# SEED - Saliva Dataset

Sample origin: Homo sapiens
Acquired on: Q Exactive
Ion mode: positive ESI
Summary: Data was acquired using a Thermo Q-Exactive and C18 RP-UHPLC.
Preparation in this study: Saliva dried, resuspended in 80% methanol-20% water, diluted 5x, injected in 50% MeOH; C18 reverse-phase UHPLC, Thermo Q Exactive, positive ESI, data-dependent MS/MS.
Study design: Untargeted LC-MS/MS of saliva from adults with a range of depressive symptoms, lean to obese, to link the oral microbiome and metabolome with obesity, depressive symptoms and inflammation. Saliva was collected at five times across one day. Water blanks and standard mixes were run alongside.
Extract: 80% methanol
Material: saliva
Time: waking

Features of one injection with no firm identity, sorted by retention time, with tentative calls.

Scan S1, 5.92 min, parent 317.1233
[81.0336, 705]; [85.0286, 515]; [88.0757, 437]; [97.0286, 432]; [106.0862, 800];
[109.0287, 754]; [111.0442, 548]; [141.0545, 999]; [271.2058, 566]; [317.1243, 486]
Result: Fragments with one fitting formula: 141.0545 C7H9O3+, 111.0442 C6H7O2+, 109.0287 C6H5O2+, 106.0862 C4H12NO2+, 97.0286 C5H5O2+, 88.0757 C4H10NO+, 85.0286 C4H5O2+, 81.0336 C5H5O+.

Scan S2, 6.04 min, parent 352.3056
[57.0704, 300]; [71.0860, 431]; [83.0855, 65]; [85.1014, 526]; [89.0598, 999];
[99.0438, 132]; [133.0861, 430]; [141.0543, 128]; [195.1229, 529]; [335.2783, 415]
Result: Tentatively 2-[2-[2-(2-decoxyethoxy)ethoxy]ethoxy]ethanol, CCCCCCCCCCOCCOCCOCCOCCO or a related isomer (C18H38O5, [M+NH4]+). Class: Organooxygen compounds.
Peak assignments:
- 57.0704 C4H9+
- 71.0860 C5H11+
- 83.0855 C6H11+
- 85.1014 C6H13+
- 99.0438 C5H7O2+
- 195.1229 C8H19O5+
- 335.2783 C18H39O5+ loss of NH3
Structure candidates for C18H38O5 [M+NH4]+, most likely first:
- 2-[2-[2-(2-decoxyethoxy)ethoxy]ethoxy]ethanol, CCCCCCCCCCOCCOCCOCCOCCO: 0.56
- 2-[2-[2-[2-(8-methylnonoxy)ethoxy]ethoxy]ethoxy]ethanol, CC(C)CCCCCCCOCCOCCOCCOCCO: 0.08
- something else: 0.36

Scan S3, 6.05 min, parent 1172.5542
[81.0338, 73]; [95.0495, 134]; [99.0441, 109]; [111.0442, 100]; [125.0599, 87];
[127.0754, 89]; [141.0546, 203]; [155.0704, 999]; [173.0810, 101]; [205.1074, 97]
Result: Fragments with one fitting formula: 173.0810 C8H13O4+, 155.0704 C8H11O3+, 141.0546 C7H9O3+, 127.0754 C7H11O2+, 125.0599 C7H9O2+, 111.0442 C6H7O2+, 99.0441 C5H7O2+, 95.0495 C6H7O+, 81.0338 C5H5O+.

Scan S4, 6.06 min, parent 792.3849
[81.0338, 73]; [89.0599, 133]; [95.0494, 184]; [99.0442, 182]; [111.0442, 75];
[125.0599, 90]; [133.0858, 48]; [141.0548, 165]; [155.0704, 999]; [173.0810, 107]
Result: Fragments with one fitting formula: 173.0810 C8H13O4+, 155.0704 C8H11O3+, 141.0548 C7H9O3+, 125.0599 C7H9O2+, 111.0442 C6H7O2+, 99.0442 C5H7O2+, 95.0494 C6H7O+, 89.0599 C4H9O2+, 81.0338 C5H5O+.

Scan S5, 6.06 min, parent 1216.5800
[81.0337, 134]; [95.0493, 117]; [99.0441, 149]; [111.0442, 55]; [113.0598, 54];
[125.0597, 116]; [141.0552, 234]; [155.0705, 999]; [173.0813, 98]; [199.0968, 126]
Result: Fragments with one fitting formula: 173.0813 C8H13O4+, 155.0705 C8H11O3+, 141.0552 C7H9O3+, 125.0597 C7H9O2+, 113.0598 C6H9O2+, 111.0442 C6H7O2+, 99.0441 C5H7O2+, 95.0493 C6H7O+, 81.0337 C5H5O+.

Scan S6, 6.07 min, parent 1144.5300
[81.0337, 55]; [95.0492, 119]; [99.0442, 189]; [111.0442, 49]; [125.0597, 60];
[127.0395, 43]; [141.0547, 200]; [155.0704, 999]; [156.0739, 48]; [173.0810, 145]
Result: Fragments with one fitting formula: 173.0810 C8H13O4+, 155.0704 C8H11O3+, 141.0547 C7H9O3+, 125.0597 C7H9O2+, 99.0442 C5H7O2+, 95.0492 C6H7O+, 81.0337 C5H5O+.

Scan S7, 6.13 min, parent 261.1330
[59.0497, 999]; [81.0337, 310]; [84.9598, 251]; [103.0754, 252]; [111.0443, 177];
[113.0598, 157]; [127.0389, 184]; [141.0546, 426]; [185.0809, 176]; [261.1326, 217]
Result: Best ion formula, uncertain: C12H21O6+.
Peak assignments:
- 59.0497 C3H7O+
- 81.0337 C5H5O+
- 103.0754 C5H11O2+
- 111.0443 C6H7O2+
- 113.0598 C6H9O2+
- 127.0389 C6H7O3+
- 141.0546 C7H9O3+
- 185.0809 C9H13O4+ loss of C3H8O2
- 261.1326 precursor

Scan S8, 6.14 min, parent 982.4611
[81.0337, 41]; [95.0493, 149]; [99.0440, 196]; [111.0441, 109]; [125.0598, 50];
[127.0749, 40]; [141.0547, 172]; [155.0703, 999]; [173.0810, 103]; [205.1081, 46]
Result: Fragments with one fitting formula: 173.0810 C8H13O4+, 155.0703 C8H11O3+, 141.0547 C7H9O3+, 111.0441 C6H7O2+, 99.0440 C5H7O2+, 95.0493 C6H7O+.

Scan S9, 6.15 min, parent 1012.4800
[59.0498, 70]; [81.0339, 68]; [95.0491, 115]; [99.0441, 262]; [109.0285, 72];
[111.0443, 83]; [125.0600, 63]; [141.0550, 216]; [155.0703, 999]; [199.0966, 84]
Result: Fragments with one fitting formula: 155.0703 C8H11O3+, 141.0550 C7H9O3+, 125.0600 C7H9O2+, 111.0443 C6H7O2+, 109.0285 C6H5O2+, 99.0441 C5H7O2+, 95.0491 C6H7O+, 81.0339 C5H5O+.

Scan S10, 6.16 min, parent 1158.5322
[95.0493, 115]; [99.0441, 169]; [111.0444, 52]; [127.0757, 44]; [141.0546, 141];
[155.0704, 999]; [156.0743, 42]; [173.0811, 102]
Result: Best ion formula, uncertain: C48H88NO30+.
Peak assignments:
- 95.0493 C6H7O+
- 99.0441 C5H7O2+
- 111.0444 C6H7O2+
- 127.0757 C7H11O2+
- 141.0546 C7H9O3+
- 155.0704 C8H11O3+
- 173.0811 C8H13O4+
Structure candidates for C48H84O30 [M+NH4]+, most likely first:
- COCC1OC2OC3C(COC)OC(OC4C(COC)OC(OC5C(COC)OC(OC6C(COC)OC(OC7C(COC)OC(OC1C(O)C2OC)C(OC)C7O)C(OC)C6O)C(OC)C5O)C(OC)C4O)C(OC)C3O: 0.30
- COC1C2OC(CO)C(OC3OC(CO)C(OC4OC(CO)C(OC5OC(CO)C(OC6OC(CO)C(OC7OC(CO)C(O2)C(OC)C7OC)C(OC)C6OC)C(OC)C5OC)C(OC)C4OC)C(OC)C3OC)C1OC: 0.08
- something else: 0.62

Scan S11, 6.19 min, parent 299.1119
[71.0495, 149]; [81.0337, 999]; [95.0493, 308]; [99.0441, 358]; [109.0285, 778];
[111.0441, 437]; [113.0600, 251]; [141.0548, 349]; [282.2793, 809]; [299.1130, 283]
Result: Best ion formula, uncertain: C14H19O7+.
Peak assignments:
- 71.0495 C4H7O+
- 81.0337 C5H5O+
- 95.0493 C6H7O+
- 99.0441 C5H7O2+
- 109.0285 C6H5O2+
- 111.0441 C6H7O2+
- 113.0600 C6H9O2+
- 141.0548 C7H9O3+
- 299.1130 precursor

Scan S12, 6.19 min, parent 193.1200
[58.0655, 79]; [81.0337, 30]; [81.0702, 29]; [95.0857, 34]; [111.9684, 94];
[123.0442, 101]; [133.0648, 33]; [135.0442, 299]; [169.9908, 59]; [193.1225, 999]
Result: Ion C12H17O2+, likely [M+H]+ of C12H16O2; structure open.
Peak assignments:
- 81.0337 C5H5O+
- 81.0702 C6H9+
- 95.0857 C7H11+ loss of C5H6O2
- 123.0442 C7H7O2+ loss of C5H10
- 133.0648 C9H9O+ loss of C3H8O
- 135.0442 C8H7O2+ loss of C4H10
- 193.1225 precursor

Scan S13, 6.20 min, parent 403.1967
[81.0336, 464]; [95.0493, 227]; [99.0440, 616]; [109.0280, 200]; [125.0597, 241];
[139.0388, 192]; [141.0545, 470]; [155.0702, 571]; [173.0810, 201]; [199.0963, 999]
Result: Formula candidates: C19H31O9+, score 0.80. The first would be C19H30O9 as [M+H]+. Under C19H31O9+: main product ions: 199.0963 C10H15O4+, 173.0810 C8H13O4+, 155.0702 C8H11O3+, 141.0545 C7H9O3+, 139.0388 C7H7O3+, 125.0597 C7H9O2+, 109.0280 C6H5O2+, 99.0440 C5H7O2+, 95.0493 C6H7O+, 81.0336 C5H5O+.

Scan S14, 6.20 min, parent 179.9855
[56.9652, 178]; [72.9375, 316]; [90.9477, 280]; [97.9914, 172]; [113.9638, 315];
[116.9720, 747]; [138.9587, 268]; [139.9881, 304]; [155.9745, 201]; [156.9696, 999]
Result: Reads as iron adduct ion (FeC5H6N3O+).

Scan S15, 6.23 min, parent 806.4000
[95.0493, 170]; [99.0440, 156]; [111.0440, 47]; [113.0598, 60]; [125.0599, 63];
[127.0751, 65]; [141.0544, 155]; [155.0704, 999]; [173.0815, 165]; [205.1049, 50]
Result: Best ion formula, uncertain: C34H64NO20+. Another ion of the same compound would help confirm this.
Peak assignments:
- 95.0493 C6H7O+
- 99.0440 C5H7O2+
- 111.0440 C6H7O2+
- 113.0598 C6H9O2+
- 125.0599 C7H9O2+
- 127.0751 C7H11O2+
- 141.0544 C7H9O3+
- 155.0704 C8H11O3+
- 173.0815 C8H13O4+

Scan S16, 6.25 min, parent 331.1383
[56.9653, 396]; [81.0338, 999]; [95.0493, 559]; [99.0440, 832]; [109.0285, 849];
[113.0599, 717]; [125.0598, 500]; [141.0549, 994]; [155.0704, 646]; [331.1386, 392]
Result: Best ion formula, uncertain: C15H23O8+.
Peak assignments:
- 81.0338 C5H5O+
- 95.0493 C6H7O+
- 99.0440 C5H7O2+
- 109.0285 C6H5O2+
- 113.0599 C6H9O2+
- 125.0598 C7H9O2+
- 141.0549 C7H9O3+
- 155.0704 C8H11O3+
- 331.1386 precursor

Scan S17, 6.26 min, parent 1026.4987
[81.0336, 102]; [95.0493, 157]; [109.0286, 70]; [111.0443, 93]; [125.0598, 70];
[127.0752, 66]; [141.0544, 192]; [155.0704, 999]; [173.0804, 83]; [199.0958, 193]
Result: Fragments with one fitting formula: 155.0704 C8H11O3+, 141.0544 C7H9O3+, 127.0752 C7H11O2+, 125.0598 C7H9O2+, 111.0443 C6H7O2+, 109.0286 C6H5O2+, 95.0493 C6H7O+, 81.0336 C5H5O+.

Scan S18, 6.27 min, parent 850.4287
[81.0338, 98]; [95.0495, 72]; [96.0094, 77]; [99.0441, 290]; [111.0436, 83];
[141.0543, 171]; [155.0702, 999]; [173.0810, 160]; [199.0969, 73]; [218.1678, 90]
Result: Fragments with one fitting formula: 173.0810 C8H13O4+, 155.0702 C8H11O3+, 141.0543 C7H9O3+, 99.0441 C5H7O2+, 95.0495 C6H7O+, 81.0338 C5H5O+.

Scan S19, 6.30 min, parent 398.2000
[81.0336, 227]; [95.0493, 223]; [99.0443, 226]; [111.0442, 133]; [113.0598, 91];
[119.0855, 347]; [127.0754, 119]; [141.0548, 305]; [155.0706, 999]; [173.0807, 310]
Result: Ion C16H32NO10+, likely [M+NH4]+ of C16H28O10; structure open.
Peak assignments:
- 81.0336 C5H5O+
- 95.0493 C6H7O+
- 99.0443 C5H7O2+
- 111.0442 C6H7O2+
- 113.0598 C6H9O2+
- 119.0855 C9H11+
- 127.0754 C7H11O2+
- 141.0548 C7H9O3+
- 155.0706 C8H11O3+
- 173.0807 C8H13O4+

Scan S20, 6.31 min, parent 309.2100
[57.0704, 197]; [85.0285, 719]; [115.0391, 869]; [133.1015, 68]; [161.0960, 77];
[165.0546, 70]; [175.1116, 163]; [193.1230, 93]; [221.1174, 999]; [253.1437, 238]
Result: Fragments with one fitting formula: 133.1015 C10H13+, 85.0285 C4H5O2+, 57.0704 C4H9+.

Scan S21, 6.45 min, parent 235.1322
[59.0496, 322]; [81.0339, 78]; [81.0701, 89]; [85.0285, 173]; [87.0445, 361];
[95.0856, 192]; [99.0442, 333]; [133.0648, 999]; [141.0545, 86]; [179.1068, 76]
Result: Ion C14H19O3+, likely [M+H]+ of C14H18O3; structure open.
Peak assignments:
- 59.0496 C3H7O+
- 81.0339 C5H5O+
- 81.0701 C6H9+
- 85.0285 C4H5O2+
- 87.0445 C4H7O2+
- 95.0856 C7H11+
- 99.0442 C5H7O2+
- 133.0648 C9H9O+
- 141.0545 C7H9O3+ loss of C7H10
- 179.1068 C11H15O2+ loss of C3H4O

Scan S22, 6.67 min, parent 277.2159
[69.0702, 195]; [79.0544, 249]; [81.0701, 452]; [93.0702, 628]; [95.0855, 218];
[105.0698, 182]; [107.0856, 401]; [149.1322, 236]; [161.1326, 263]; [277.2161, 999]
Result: Tentatively the lipid FA 18:3;O (C18H30O3, [M+H-H2O]+).
Peak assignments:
- 69.0702 C5H9+
- 79.0544 C6H7+
- 81.0701 C6H9+
- 93.0702 C7H9+
- 95.0855 C7H11+
- 105.0698 C8H9+
- 107.0856 C8H11+
- 149.1322 C11H17+
- 161.1326 C12H17+
- 277.2161 precursor

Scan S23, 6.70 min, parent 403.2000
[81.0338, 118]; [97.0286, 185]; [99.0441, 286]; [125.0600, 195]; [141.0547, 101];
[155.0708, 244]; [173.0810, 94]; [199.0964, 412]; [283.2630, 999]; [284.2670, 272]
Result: Fragments with one fitting formula: 173.0810 C8H13O4+, 155.0708 C8H11O3+, 141.0547 C7H9O3+, 125.0600 C7H9O2+, 99.0441 C5H7O2+, 97.0286 C5H5O2+, 81.0338 C5H5O+. Formula candidates: C18H37KO5P+, score 0.12.

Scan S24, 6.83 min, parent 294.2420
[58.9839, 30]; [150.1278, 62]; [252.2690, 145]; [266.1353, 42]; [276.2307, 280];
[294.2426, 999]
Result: Best ion formula, uncertain: C18H32NO2+. A better scan would help confirm this.

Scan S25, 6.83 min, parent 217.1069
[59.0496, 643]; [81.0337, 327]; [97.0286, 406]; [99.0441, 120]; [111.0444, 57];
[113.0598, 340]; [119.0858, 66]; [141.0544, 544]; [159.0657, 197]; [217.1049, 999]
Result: Fragments with one fitting formula: 159.0657 C7H11O4+, 141.0544 C7H9O3+, 113.0598 C6H9O2+, 111.0444 C6H7O2+, 99.0441 C5H7O2+, 97.0286 C5H5O2+, 81.0337 C5H5O+, 59.0496 C3H7O+.

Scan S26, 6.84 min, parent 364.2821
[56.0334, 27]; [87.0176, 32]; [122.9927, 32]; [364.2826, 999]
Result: Composition C20H39NNaO3+; not identified further. Another ion of the same compound would help confirm this.

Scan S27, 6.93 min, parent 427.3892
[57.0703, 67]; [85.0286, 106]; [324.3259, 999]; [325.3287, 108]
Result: Likely carboxymethyl-dimethyl-[3-(octadecanoylamino)propyl]azanium, CCCCCCCCCCCCCCCCCC(=O)NCCC[N+](C)(C)CC(=O)[O-] or a close isomer (C25H50N2O3, [M+H]+). Class: Carboxylic acids and derivatives.
Peak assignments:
- 57.0703 C4H9+
- 85.0286 C4H5O2+
- 324.3259 C21H42NO+
Structure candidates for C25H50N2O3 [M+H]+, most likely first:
- carboxymethyl-dimethyl-[3-(octadecanoylamino)propyl]azanium, CCCCCCCCCCCCCCCCCC(=O)NCCC[N+](C)(C)CC(=O)[O-]: 0.80
- something else: 0.20

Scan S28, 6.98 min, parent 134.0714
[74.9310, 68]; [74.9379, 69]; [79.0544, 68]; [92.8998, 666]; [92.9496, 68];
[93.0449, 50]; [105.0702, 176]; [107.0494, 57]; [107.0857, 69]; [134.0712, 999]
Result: Reads as inorganic or metal-containing ion. A better scan would help confirm this.

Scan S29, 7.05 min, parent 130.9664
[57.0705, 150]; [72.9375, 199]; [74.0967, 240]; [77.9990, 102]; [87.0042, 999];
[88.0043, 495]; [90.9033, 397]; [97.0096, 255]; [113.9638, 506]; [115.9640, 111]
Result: Reads as inorganic or metal-containing ion.

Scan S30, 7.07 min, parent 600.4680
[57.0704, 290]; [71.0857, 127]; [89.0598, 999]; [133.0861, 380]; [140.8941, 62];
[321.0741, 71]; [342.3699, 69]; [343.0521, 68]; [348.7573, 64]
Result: Likely Polidocanol, CCCCCCCCCCCCOCCOCCOCCOCCOCCOCCOCCOCCOCCO or a close isomer (C30H62O10, [M+NH4]+).
Peak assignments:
- 57.0704 C4H9+
- 71.0857 C5H11+
- 89.0598 C4H9O2+
- 133.0861 C6H13O3+
Structure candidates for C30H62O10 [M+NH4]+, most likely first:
- Polidocanol, CCCCCCCCCCCCOCCOCCOCCOCCOCCOCCOCCOCCOCCO: 0.90
- something else: 0.10
